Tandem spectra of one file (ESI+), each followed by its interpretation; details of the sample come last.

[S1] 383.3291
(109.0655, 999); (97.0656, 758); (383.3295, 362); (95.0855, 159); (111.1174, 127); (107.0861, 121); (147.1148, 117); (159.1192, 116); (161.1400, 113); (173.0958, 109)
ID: Fragments with one fitting formula: 161.1400 C6H17N4O+, 111.1174 C8H15+, 109.0655 C7H9O+, 107.0861 C8H11+, 95.0855 C7H11+. Eluted at 543 s.

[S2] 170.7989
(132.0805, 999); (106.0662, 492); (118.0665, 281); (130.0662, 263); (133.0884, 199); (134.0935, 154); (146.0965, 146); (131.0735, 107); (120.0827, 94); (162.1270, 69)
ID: Unknown. Eluted at 741 s.

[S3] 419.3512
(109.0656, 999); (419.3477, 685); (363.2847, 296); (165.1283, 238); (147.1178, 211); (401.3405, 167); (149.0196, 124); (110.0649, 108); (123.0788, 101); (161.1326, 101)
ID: Neutral losses: H2O to 401.3405. Fragments with one fitting formula: 161.1326 C12H17+. Eluted at 522 s.

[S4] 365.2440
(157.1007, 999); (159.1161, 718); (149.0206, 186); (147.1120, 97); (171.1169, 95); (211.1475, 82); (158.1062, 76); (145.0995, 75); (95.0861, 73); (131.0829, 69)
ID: Tentative composition C20H33N2O4+. Estimated probability 0.80. Eluted at 481 s.
Annotated peaks: 95.0861 = C7H11+; 147.1120 = C6H15N2O2+; 157.1007 = C12H13+; 159.1161 = C12H15+; 171.1169 = C13H15+

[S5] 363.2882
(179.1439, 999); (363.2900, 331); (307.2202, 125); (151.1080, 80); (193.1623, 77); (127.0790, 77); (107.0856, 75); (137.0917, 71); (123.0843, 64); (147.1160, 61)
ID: Tentative composition C23H39O3+. This scan alone may not settle the call. Estimated probability 0.71. Eluted at 496 s.
Ranked candidates for C23H38O3 [M+H]+: methyl 11-(3,4-dimethyl-5-pentylfuran-2-yl)undec-10-enoate, CCCCCc1oc(C=CCCCCCCCCC(=O)OC)c(C)c1C: 35%; something else: 65%
Annotated peaks: 107.0856 = C8H11+; 147.1160 = C11H15+; 179.1439 = C12H19O+; 363.2900 = C23H39O3+ precursor

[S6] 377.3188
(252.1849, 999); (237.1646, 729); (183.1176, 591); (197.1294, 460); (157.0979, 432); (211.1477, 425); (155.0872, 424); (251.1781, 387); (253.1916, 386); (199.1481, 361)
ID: Fragments with one fitting formula: 157.0979 C7H13N2O2+. Eluted at 537 s.

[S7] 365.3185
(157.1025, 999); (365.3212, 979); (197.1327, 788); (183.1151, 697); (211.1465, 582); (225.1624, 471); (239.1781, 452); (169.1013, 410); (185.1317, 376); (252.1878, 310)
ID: Fragments with one fitting formula: 169.1013 C13H13+. Eluted at 537 s.

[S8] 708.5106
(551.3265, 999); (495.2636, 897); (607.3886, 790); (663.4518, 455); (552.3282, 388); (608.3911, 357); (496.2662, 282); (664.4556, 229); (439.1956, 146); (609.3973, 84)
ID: Ranked ion formulas (unconfirmed): C46H66N3O3+ 0.14. Neutral losses: C2H7N to 663.4518. Eluted at 615 s.

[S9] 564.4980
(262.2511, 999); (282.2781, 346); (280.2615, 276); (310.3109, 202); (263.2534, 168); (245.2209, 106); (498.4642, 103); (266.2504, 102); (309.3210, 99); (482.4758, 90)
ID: Tentative composition C35H66NO4+. This scan alone may not settle the call. Eluted at 552 s.

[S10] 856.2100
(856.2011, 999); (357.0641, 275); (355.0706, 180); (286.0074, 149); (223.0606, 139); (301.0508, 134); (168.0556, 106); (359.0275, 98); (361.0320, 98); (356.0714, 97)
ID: Fragments with one fitting formula: 168.0556 C10H6N3+. Eluted at 566 s.

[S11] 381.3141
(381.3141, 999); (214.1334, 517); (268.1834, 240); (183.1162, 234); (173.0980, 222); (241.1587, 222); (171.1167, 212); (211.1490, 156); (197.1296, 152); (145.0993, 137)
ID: Fragments with one fitting formula: 171.1167 C13H15+. Eluted at 539 s.

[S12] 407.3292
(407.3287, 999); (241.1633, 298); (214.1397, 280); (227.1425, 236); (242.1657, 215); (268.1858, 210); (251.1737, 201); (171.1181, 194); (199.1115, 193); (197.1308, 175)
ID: Unknown. Eluted at 541 s.

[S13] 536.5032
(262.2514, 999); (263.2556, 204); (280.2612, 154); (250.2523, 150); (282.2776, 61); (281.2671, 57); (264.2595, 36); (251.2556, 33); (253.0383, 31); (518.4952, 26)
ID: Tentative composition C34H66NO3+. This scan alone may not settle the call. Eluted at 563 s.

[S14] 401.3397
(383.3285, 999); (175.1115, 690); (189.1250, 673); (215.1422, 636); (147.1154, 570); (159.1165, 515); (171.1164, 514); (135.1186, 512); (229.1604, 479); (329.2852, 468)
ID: Likely formula C27H44O2 ([M+H]+, ion C27H45O2+). Eluted at 507 s.

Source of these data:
Source given for the study: Coral
Acquired on: Q Exactive
Study: Coral Organelles
Accession: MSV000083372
